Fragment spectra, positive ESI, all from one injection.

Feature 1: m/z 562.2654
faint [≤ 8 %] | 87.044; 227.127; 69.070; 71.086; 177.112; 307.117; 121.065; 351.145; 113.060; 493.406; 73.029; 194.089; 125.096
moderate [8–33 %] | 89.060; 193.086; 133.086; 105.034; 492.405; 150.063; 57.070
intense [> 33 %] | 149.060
Tentative composition C29H40NO10+. RT 245 s.
Peaks:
- 57.070 = C4H9+
- 69.070 = C5H9+
- 71.086 = C5H11+
- 87.044 = C4H7O2+
- 89.060 = C4H9O2+
- 105.034 = C7H5O+
- 121.065 = C8H9O+
- 133.086 = C6H13O3+
- 149.060 = C9H9O2+
- 177.112 = C8H17O4+
- 193.086 = C11H13O3+
- 227.127 = C12H19O4+
- 307.117 = C16H19O6+

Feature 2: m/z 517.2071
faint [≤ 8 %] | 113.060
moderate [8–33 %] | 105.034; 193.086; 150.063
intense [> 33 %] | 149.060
Tentative composition C27H33O10+. Likely class: Benzene and substituted derivatives. RT 245 s.
Peaks:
- 105.034 = C7H5O+
- 113.060 = C6H9O2+
- 149.060 = C9H9O2+
- 193.086 = C11H13O3+

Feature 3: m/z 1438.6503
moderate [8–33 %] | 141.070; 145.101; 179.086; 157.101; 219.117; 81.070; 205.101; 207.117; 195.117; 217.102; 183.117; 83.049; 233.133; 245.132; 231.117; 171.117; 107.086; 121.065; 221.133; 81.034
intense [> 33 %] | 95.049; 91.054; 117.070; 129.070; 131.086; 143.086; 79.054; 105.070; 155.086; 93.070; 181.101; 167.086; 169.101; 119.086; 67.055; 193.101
By mass alone: 169.101 C13H13+, 157.101 C12H13+, 155.086 C12H11+, 145.101 C11H13+, 143.086 C11H11+, 141.070 C11H9+, 131.086 C10H11+, 129.070 C10H9+, 119.086 C9H11+, 117.070 C9H9+, 107.086 C8H11+, 105.070 C8H9+, 93.070 C7H9+, 91.054 C7H7+, 81.070 C6H9+, 79.054 C6H7+, 67.055 C5H7+. RT 245 s.

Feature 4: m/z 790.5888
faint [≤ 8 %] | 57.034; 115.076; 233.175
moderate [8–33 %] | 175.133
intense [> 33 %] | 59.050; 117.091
Likely CC(O)COC(C)COC(C)COC(C)COC(C)COC(C)COC(C)COC(C)COC(C)COC(C)COC(C)COC(C)COC(C)CO (C39H80O14, [M+NH4]+). RT 245 s.
Peaks:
- 57.034 = C3H5O+
- 59.050 = C3H7O+
- 115.076 = C6H11O2+
- 117.091 = C6H13O2+
- 175.133 = C9H19O3+
- 233.175 = C12H25O4+
Structure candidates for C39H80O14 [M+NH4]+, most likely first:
- CC(O)COC(C)COC(C)COC(C)COC(C)COC(C)COC(C)COC(C)COC(C)COC(C)COC(C)COC(C)COC(C)CO (0.77)
- none of these (0.23)

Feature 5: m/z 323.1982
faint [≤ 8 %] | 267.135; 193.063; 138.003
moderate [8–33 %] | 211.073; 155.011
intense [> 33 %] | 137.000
Likely butyl 3-dibutoxyphosphorylpropanoate, CCCCOC(=O)CCP(=O)(OCCCC)OCCCC (C15H31O5P, [M+H]+). Likely class: Organic phosphonic acids and derivatives. RT 246 s.
Peaks:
- 137.000 = C3H6O4P+ (loss of C12H26O)
- 155.011 = C3H8O5P+ (loss of C12H24)
- 193.063 = C7H14O4P+ (loss of C8H18O)
- 211.073 = C7H16O5P+ (loss of C8H16)
- 267.135 = C11H24O5P+ (loss of C4H8)
Structure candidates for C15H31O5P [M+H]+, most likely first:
- butyl 3-dibutoxyphosphorylpropanoate, CCCCOC(=O)CCP(=O)(OCCCC)OCCCC (0.73)
- none of these (0.27)

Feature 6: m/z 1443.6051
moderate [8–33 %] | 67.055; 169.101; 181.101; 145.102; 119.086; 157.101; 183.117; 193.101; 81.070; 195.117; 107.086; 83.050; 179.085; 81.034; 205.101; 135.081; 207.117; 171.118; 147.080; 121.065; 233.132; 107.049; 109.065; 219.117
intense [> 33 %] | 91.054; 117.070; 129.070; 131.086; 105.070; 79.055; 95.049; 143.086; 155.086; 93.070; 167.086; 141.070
By mass alone: 171.118 C13H15+, 169.101 C13H13+, 157.101 C12H13+, 155.086 C12H11+, 145.102 C11H13+, 143.086 C11H11+, 141.070 C11H9+, 131.086 C10H11+, 129.070 C10H9+, 119.086 C9H11+, 117.070 C9H9+, 107.086 C8H11+, 105.070 C8H9+, 93.070 C7H9+, 91.054 C7H7+, 81.070 C6H9+, 79.055 C6H7+, 67.055 C5H7+. RT 246 s.

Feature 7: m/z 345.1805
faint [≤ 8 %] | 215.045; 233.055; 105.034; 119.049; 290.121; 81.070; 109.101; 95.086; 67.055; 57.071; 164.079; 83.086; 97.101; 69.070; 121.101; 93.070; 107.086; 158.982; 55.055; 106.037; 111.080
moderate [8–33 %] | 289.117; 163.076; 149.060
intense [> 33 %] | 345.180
Tentative formulas, best first: C19H25N2O4+ 0.43. Precursor loses C4H8 to 289.117. By mass alone: 109.101 C8H13+, 95.086 C7H11+, 83.086 C6H11+, 81.070 C6H9+, 67.055 C5H7+, 57.071 C4H9+. RT 246 s.

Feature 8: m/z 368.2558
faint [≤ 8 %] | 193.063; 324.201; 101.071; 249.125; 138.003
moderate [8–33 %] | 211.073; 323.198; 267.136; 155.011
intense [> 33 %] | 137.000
Tentative composition C17H39NO5P+. RT 247 s.
Peaks:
- 137.000 = C3H6O4P+
- 155.011 = C3H8O5P+
- 193.063 = C7H14O4P+ (loss of C10H25NO)
- 211.073 = C7H16O5P+ (loss of C10H23N)
- 267.136 = C11H24O5P+ (loss of C6H15N)
- 323.198 = C15H32O5P+ (loss of C2H7N)

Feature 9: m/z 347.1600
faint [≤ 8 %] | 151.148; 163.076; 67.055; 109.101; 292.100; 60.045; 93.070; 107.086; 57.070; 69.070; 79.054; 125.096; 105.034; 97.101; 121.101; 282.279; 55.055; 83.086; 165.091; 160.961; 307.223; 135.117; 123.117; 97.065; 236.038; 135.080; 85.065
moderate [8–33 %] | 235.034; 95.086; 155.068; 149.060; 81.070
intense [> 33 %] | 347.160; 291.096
C14H29NaO6P+; most likely C14H29O6P as [M+Na]+. No structure assigned. A better scan would help confirm this. RT 249 s.
Peaks:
- 55.055 = C4H7+
- 57.070 = C4H9+
- 67.055 = C5H7+
- 69.070 = C5H9+
- 79.054 = C6H7+
- 81.070 = C6H9+
- 83.086 = C6H11+
- 93.070 = C7H9+
- 95.086 = C7H11+
- 97.065 = C6H9O+
- 97.101 = C7H13+
- 105.034 = C7H5O+
- 107.086 = C8H11+
- 109.101 = C8H13+
- 121.101 = C9H13+
- 123.117 = C9H15+
- 125.096 = C8H13O+
- 135.117 = C10H15+
- 149.060 = C9H9O2+ (loss of C5H20NaO4P)
- 151.148 = C11H19+ (loss of C3H10NaO6P)
- 155.068 = C6H12NaO3+ (loss of C8H17O3P)
- 160.961 = C2H3NaO5P+ (loss of C12H26O)
- 163.076 = C10H11O2+ (loss of C4H18NaO4P)
- 165.091 = C10H13O2+ (loss of C4H16NaO4P)
- 235.034 = C6H13NaO6P+ (loss of C8H16)
- 291.096 = C10H21NaO6P+ (loss of C4H8)
- 347.160 = precursor
Structure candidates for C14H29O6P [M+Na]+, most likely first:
- CCCCOC(=O)COP(=O)(OCCCC)OCCCC (in silico) (0.14)
- none of these (0.86)

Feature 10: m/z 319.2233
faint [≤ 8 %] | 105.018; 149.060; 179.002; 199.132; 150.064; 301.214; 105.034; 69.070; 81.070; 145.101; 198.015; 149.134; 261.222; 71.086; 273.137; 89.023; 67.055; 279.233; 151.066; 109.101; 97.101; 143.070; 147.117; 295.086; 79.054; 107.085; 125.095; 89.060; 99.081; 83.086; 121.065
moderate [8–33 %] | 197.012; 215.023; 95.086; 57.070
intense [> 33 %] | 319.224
Ion formula C18H32NaO3+; adduct and structure open. A better scan would help confirm this. RT 250 s.

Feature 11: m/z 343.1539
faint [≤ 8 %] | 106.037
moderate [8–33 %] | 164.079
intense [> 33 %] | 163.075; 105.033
[M+H]+ of C20H22O5; best candidate, uncertain: Di(propylene glycol) dibenzoate, CC(COCC(C)OC(=O)c1ccccc1)OC(=O)c1ccccc1. Likely class: Benzene and substituted derivatives. RT 250 s.
Peaks:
- 105.033 = C7H5O+
- 163.075 = C10H11O2+ (loss of C10H12O3)
Structure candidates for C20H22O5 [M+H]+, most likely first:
- Di(propylene glycol) dibenzoate, CC(COCC(C)OC(=O)c1ccccc1)OC(=O)c1ccccc1 (0.61)
- 2-(2-benzoyloxypropoxy)propyl benzoate, CC(COC(=O)c1ccccc1)OCC(C)OC(=O)c1ccccc1 (0.11)
- 3-(3-benzoyloxypropoxy)propyl benzoate, O=C(OCCCOCCCOC(=O)c1ccccc1)c1ccccc1 (0.10)
- 2-(1-benzoyloxypropan-2-yloxy)propyl benzoate, CC(COC(=O)c1ccccc1)OC(C)COC(=O)c1ccccc1 (0.09)
- none of these (0.09)

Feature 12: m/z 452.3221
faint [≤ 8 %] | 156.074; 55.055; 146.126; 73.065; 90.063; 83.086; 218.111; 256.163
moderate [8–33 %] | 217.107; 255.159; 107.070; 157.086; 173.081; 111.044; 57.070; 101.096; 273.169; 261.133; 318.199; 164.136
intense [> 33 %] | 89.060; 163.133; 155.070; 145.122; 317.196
Likely Bis[2-(2-butoxyethoxy)ethyl] hexandioate, CCCCOCCOCCOC(=O)CCCCC(=O)OCCOCCOCCCC (C22H42O8, [M+NH4]+). RT 253 s.
Peaks:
- 55.055 = C4H7+
- 57.070 = C4H9+ (piece *CCCC)
- 89.060 = C4H9O2+
- 101.096 = C6H13O+ (piece *CCOCCCC)
- 107.070 = C4H11O3+
- 111.044 = C6H7O2+
- 145.122 = C8H17O2+ (piece *CCOCCOCCCC)
- 155.070 = C8H11O3+
- 157.086 = C8H13O3+
- 163.133 = C8H19O3+ (piece *OCCOCCOCCCC)
- 173.081 = C8H13O4+
- 217.107 = C10H17O5+
Structure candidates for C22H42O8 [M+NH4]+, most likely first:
- Bis[2-(2-butoxyethoxy)ethyl] hexandioate, CCCCOCCOCCOC(=O)CCCCC(=O)OCCOCCOCCCC (0.71)
- bis[2-(2-butoxyethoxy)ethyl] 2-propylpropanedioate, CCCCOCCOCCOC(=O)C(CCC)C(=O)OCCOCCOCCCC (0.03)
- none of these (0.26)

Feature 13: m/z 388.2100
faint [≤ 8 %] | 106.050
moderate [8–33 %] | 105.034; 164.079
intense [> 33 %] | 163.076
Tentative composition C22H30NO5+. RT 257 s.
Peaks:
- 105.034 = C7H5O+
- 163.076 = C10H11O2+

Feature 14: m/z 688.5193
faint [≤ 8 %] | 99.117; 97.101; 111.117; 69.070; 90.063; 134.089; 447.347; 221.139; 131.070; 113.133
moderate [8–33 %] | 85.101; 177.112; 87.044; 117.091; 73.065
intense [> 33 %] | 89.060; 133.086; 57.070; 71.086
[M+NH4]+ of C34H70O12; a weak lead is CCCCCCCCCCCCOCCOCCOCCOCCOCCOCCOCCOCCOCCOCCOCCO or something close to it. RT 262 s.
Peaks:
- 57.070 = C4H9+
- 69.070 = C5H9+
- 71.086 = C5H11+
- 73.065 = C4H9O+
- 85.101 = C6H13+
- 87.044 = C4H7O2+
- 89.060 = C4H9O2+
- 97.101 = C7H13+
- 99.117 = C7H15+
- 111.117 = C8H15+
- 117.091 = C6H13O2+
- 133.086 = C6H13O3+
- 177.112 = C8H17O4+
Structure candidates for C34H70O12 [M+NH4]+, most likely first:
- CCCCCCCCCCCCOCCOCCOCCOCCOCCOCCOCCOCCOCCOCCOCCO (0.57)
- none of these (0.43)

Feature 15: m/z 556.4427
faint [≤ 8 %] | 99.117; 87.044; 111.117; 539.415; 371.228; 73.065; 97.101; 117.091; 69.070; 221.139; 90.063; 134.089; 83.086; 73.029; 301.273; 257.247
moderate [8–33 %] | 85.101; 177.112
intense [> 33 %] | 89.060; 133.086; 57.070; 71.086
[M+NH4]+ of C28H58O9; probably Octaethylene glycol monododecyl ether, CCCCCCCCCCCCOCCOCCOCCOCCOCCOCCOCCOCCO or a near isomer. RT 263 s.
Peaks:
- 57.070 = C4H9+
- 69.070 = C5H9+
- 71.086 = C5H11+
- 73.065 = C4H9O+
- 85.101 = C6H13+
- 87.044 = C4H7O2+
- 89.060 = C4H9O2+
- 97.101 = C7H13+
- 99.117 = C7H15+
- 111.117 = C8H15+
- 117.091 = C6H13O2+
- 133.086 = C6H13O3+
- 177.112 = C8H17O4+
- 221.139 = C10H21O5+
- 371.228 = C16H35O9+ (loss of C12H27N)
- 539.415 = C28H59O9+ (loss of NH3)
Structure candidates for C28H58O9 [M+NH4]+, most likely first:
- Octaethylene glycol monododecyl ether, CCCCCCCCCCCCOCCOCCOCCOCCOCCOCCOCCOCCO (0.74)
- none of these (0.26)

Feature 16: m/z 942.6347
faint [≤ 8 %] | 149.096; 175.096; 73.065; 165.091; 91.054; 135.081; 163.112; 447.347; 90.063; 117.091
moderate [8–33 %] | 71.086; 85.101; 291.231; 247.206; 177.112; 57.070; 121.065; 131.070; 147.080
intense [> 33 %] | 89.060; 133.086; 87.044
[M+NH4]+ of C47H88O17; a weak lead is CCCCCCCCCc1ccc(OCCOCCOCCOCCOCCOCCOCCOCCOCCOCCOCCOCCOCCOCCOCCOCCO)cc1 or something close to it. RT 264 s.
Peaks:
- 57.070 = C4H9+
- 71.086 = C5H11+
- 73.065 = C4H9O+
- 85.101 = C6H13+
- 87.044 = C4H7O2+
- 89.060 = C4H9O2+
- 91.054 = C7H7+
- 121.065 = C8H9O+
- 131.070 = C6H11O3+
- 133.086 = C6H13O3+
- 147.080 = C10H11O+
- 149.096 = C10H13O+
- 165.091 = C10H13O2+
- 175.096 = C8H15O4+
- 177.112 = C8H17O4+
- 247.206 = C17H27O+
- 291.231 = C19H31O2+
Structure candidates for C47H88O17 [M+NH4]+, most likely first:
- CCCCCCCCCc1ccc(OCCOCCOCCOCCOCCOCCOCCOCCOCCOCCOCCOCCOCCOCCOCCOCCO)cc1 (0.37)
- CCCCCCC(C)(C)c1ccc(OCCOCCOCCOCCOCCOCCOCCOCCOCCOCCOCCOCCOCCOCCOCCOCCO)cc1 (0.07)
- CCCCCC(C)(CC)c1ccc(OCCOCCOCCOCCOCCOCCOCCOCCOCCOCCOCCOCCOCCOCCOCCOCCO)cc1 (0.06)
- CCCC(C)(CC(C)C)c1ccc(OCCOCCOCCOCCOCCOCCOCCOCCOCCOCCOCCOCCOCCOCCOCCOCCO)cc1 (0.06)
- none of these (0.44)

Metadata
Source: Homo sapiens
Acquired on: Q Exactive
Time: day 1
Material: arm skin swab
Method: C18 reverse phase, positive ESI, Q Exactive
Extract: ethanol-water (9:1)
